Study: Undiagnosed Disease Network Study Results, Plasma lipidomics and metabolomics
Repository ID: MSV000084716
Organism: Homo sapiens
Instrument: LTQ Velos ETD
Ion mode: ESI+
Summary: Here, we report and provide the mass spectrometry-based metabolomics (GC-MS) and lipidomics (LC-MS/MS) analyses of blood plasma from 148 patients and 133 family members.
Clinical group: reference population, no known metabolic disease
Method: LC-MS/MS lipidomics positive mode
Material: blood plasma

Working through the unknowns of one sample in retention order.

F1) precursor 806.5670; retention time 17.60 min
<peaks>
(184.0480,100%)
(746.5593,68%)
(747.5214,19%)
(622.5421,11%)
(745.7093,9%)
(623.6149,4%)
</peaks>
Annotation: Ion formula probably C46H81NO8P+. This scan alone may not settle the call.

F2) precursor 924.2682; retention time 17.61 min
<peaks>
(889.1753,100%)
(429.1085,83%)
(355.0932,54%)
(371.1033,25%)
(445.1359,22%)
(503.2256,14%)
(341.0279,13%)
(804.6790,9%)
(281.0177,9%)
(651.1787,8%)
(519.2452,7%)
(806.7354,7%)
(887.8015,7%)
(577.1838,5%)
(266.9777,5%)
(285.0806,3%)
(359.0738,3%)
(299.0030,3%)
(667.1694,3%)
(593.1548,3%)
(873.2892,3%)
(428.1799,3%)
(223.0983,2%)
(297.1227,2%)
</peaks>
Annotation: Reads as siloxane background ion. This scan alone may not settle the call. Confidence 0.93.

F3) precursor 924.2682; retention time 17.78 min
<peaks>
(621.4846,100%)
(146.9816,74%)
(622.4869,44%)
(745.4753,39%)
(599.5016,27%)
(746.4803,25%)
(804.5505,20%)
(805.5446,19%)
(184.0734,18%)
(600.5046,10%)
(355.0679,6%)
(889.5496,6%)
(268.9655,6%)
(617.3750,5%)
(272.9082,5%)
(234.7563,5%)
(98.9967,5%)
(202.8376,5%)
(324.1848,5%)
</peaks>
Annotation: Reads as siloxane background ion. This scan alone may not settle the call. Confidence 0.93.
